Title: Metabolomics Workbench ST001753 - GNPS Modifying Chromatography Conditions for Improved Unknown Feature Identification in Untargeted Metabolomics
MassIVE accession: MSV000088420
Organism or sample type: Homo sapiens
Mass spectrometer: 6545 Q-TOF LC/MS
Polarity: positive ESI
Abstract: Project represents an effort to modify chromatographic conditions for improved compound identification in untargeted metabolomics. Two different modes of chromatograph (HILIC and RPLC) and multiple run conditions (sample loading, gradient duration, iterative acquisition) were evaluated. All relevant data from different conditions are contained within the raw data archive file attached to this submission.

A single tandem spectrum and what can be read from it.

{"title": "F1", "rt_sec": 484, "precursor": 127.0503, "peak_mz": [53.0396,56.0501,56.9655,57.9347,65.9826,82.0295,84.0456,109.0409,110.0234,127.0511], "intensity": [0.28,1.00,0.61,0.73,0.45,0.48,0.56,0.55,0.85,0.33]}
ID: C5H7N2O2+; most likely C5H6N2O2 as [M+H]+. No structure assigned.
